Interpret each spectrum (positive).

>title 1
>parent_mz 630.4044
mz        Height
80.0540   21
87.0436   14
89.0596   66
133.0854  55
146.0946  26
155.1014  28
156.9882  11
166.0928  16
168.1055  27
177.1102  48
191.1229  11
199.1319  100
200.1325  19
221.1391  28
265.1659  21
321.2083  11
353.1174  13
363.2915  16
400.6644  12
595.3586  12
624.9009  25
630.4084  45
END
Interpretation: Tentative composition C29H60NO13+. This scan alone may not settle the call. RT 4.1 min.

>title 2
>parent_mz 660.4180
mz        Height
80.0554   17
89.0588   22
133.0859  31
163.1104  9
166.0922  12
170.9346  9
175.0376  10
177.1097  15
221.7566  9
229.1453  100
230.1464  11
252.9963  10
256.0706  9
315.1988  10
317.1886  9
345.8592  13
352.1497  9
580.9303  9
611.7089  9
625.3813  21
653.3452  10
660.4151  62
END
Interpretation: Tentative composition C30H62NO14+. This scan alone may not settle the call. Confidence 0.74. RT 4.2 min.
Peaks:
- 89.0588 = C4H9O2+
- 163.1104 = C11H15O+
- 175.0376 = C10H7O3+
- 229.1453 = C15H19NO+•
- 315.1988 = C23H25N+•
- 317.1886 = C23H25O+
- 625.3813 = C30H57O13+ (H2O + NH3 lost)
- 660.4151 = C30H62NO14+ precursor

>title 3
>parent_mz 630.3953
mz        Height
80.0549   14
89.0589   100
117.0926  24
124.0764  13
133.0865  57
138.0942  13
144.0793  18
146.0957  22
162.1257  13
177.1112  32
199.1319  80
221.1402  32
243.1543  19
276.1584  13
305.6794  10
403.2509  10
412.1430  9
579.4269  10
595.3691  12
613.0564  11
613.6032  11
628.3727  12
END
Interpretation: Low-mass fragments fit 146.0957 C10H12N+, 124.0764 C7H10NO+, 89.0589 C4H9O2+. Often a marker: 89.0589 (polyethylene glycol unit); isomers are possible. RT 4.2 min.

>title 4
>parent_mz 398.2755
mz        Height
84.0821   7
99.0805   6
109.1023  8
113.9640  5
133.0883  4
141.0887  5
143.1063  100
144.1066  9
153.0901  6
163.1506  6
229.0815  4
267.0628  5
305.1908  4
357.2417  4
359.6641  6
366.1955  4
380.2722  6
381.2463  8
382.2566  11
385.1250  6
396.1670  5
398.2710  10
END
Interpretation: Tentative composition C18H40NO8+. Confidence 0.82. RT 4.2 min.
Structure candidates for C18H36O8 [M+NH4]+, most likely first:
- CC(=O)CCCCOCCOCCOCCOCCOCCOCCO 10%
- CCCCCC(=O)OCCOCCOCCOCCOCCOCCO 6%
- C=CCCOCCOCCOCCOCCOCCOCCOCCO 4%
- C=COCCCCOCCOCCOCCOCCOCCOCCO 3%
- something else 77%
Peaks:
- 99.0805 = C6H11O+
- 143.1063 = C8H15O2+
- 153.0901 = C9H13O2+
- 381.2463 = C18H37O8+ (NH3 lost)
- 398.2710 = C18H40NO8+ precursor

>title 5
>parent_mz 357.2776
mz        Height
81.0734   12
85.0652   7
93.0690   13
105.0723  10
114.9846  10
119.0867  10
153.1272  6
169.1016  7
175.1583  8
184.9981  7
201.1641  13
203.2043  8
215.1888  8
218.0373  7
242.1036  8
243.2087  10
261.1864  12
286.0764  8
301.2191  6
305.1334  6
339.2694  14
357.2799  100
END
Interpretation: Tentative composition C24H37O2+. RT 4.2 min.

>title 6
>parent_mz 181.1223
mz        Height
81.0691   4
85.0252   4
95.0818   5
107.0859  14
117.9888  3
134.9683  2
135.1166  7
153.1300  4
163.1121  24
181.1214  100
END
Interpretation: [M+H]+ of C11H16O2; best candidate, uncertain: Dihydroactinidiolide, CC1(C)CCCC2(C)OC(=O)C=C12. Confidence 0.59. RT 4.2 min.
Structure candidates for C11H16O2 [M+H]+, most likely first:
- Dihydroactinidiolide, CC1(C)CCCC2(C)OC(=O)C=C12 59%
- 2-(2,6,6-trimethylcyclohexa-1,3-dien-1-yl)acetic acid, CC1=C(CC(=O)O)C(C)(C)CC=C1 8%
- 8a-methyl-3,4,4a,5,6,7-hexahydro-2H-naphthalene-1,8-dione, CC12C(=O)CCCC1CCCC2=O 5%
- something else 28%
Peaks:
- 81.0691 = C6H9+
- 107.0859 = C8H11+ (C3H6O2 lost)
- 135.1166 = C10H15+ (CH2O2 lost)
- 163.1121 = C11H15O+ (H2O lost)
- 181.1214 = C11H17O2+ precursor

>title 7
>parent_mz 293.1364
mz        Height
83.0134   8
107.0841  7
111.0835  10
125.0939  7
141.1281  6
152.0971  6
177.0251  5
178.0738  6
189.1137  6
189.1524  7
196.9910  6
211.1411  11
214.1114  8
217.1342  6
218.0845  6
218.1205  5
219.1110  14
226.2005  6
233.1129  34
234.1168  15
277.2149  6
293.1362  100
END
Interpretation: Tentative composition C14H22NaO5+. RT 4.2 min.

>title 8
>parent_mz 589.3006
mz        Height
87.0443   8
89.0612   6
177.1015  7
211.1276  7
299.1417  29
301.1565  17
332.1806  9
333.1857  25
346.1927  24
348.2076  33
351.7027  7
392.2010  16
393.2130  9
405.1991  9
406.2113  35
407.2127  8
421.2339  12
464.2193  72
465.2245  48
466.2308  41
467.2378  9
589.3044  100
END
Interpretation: C33H41N4O6+; most likely C33H40N4O6 as [M+H]+. No structure assigned. Class: Tetrapyrroles and derivatives. Confidence 0.83. RT 4.2 min.
Structure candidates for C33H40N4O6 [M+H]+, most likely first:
- CC=C1C(=CC2=NC(=Cc3[nH]c(CC4NC(=O)C(CC)=C4C)c(C)c3CCC(=O)O)C(CCC(=O)O)=C2C)NC(=O)C1C (in silico) 13%
- something else 87%
Peaks:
- 87.0443 = C4H7O2+
- 177.1015 = C10H13N2O+
- 211.1276 = C7H19N2O5+
- 299.1417 = C22H19O+
- 332.1806 = C14H26N3O6+
- 333.1857 = C23H25O2+
- 392.2010 = C28H26NO+
- 393.2130 = C19H29N4O5+
- 405.1991 = C21H29N2O6+
- 406.2113 = C24H28N3O3+
- 465.2245 = C28H33O6+
- 466.2308 = C26H32N3O5+
- 467.2378 = C26H33N3O5+•
- 589.3044 = C33H41N4O6+ precursor

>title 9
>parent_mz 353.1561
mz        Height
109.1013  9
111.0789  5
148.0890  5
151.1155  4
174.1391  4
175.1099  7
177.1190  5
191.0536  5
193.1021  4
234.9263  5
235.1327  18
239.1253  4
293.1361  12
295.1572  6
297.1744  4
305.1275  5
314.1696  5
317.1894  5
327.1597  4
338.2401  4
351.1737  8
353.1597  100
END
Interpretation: Losses from the precursor: C2H4O2 to 293.1361. Low-mass fragments fit 109.1013 C8H13+. RT 4.2 min.

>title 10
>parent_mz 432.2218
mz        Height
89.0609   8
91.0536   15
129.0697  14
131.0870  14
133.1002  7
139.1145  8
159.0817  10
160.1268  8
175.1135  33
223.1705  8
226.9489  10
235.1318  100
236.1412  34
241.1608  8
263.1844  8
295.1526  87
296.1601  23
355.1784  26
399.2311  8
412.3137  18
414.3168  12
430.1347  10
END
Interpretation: Tentative composition C20H34NO9+. Confidence 0.68. RT 4.2 min.
Peaks:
- 91.0536 = C7H7+
- 129.0697 = C10H9+
- 235.1318 = C14H19O3+
- 236.1412 = C14H20O3+•
- 263.1844 = C13H27O5+
- 295.1526 = C16H23O5+
- 296.1601 = C16H24O5+•

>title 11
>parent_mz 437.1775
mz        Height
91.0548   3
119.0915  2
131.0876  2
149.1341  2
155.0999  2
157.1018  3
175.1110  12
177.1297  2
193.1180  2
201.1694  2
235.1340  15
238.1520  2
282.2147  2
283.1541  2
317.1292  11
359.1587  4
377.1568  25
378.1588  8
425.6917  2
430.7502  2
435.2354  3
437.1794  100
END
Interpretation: Tentative composition C20H30NaO9+. Confidence 0.90. RT 4.3 min.
Peaks:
- 91.0548 = C7H7+
- 157.1018 = C12H13+
- 175.1110 = C12H15O+
- 283.1541 = C15H23O5+
- 377.1568 = C18H26NaO7+ (C2H4O2 lost)
- 437.1794 = C20H30NaO9+ precursor

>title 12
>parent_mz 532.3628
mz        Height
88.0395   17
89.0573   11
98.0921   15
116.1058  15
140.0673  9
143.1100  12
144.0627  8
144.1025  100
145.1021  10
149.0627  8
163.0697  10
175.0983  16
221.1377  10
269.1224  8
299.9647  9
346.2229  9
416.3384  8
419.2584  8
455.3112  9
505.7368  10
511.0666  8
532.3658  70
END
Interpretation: Low-mass fragments fit 144.1025 C7H14NO2+, 88.0395 C3H6NO2+. RT 4.3 min.

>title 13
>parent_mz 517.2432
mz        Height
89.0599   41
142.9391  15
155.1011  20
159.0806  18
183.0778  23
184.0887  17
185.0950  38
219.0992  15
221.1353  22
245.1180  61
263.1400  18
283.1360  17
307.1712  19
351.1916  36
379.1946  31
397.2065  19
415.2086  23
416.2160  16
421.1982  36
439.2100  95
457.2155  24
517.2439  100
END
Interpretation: C28H37O9+; most likely C28H36O9 as [M+H]+. No structure assigned. Confidence 0.89. RT 4.3 min.
Peaks:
- 89.0599 = C4H9O2+
- 159.0806 = C11H11O+
- 184.0887 = C13H12O+•
- 185.0950 = C13H13O+
- 245.1180 = C15H17O3+
- 379.1946 = C17H31O9+
- 415.2086 = C24H31O6+
- 416.2160 = C24H32O6+•
- 421.1982 = C26H29O5+ (C2H8O4 lost)
- 439.2100 = C26H31O6+ (C2H6O3 lost)
- 517.2439 = C28H37O9+ precursor

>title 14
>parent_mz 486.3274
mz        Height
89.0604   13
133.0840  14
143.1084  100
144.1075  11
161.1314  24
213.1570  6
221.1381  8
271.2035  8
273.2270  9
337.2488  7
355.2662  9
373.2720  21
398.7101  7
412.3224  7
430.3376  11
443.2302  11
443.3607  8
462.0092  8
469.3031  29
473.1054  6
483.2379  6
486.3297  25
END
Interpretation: The ion is C22H48NO10+. This scan alone may not settle the call. Some main peaks are unassigned, so the spectrum may be mixed. RT 4.3 min.

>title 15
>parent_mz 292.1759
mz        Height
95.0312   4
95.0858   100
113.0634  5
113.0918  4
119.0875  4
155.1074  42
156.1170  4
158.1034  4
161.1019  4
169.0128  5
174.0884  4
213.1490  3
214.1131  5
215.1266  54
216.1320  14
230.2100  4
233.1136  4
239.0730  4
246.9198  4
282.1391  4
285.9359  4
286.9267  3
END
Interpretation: C13H26NO6+; most likely C13H22O6 as [M+NH4]+. No structure assigned. Class: Carboxylic acids and derivatives. This scan alone may not settle the call. Confidence 0.91. RT 4.3 min.
Structure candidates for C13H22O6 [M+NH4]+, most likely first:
- 2,2-bis(acetyloxymethyl)pentyl acetate, CCCC(COC(C)=O)(COC(C)=O)COC(C)=O 5%
- CCCCC(OC(C)=O)C(COC(C)=O)OC(C)=O (in silico) 4%
- 4,7-diacetyloxyheptyl acetate, CC(=O)OCCCC(CCCOC(C)=O)OC(C)=O 3%
- something else 88%
Peaks:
- 95.0858 = C7H11+
- 155.1074 = C9H15O2+
- 215.1266 = C11H19O4+ (C2H7NO2 lost)

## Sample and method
Sample origin: Homo sapiens
Mass spectrometer: maXis
Preparation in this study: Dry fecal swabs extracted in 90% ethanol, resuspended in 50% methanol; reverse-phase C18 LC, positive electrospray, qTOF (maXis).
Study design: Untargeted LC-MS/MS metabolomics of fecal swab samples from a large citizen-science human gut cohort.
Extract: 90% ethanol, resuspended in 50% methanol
Material: feces
Clinical group: healthy
Title: AmericanGut3K dataset
Tags: Fecal
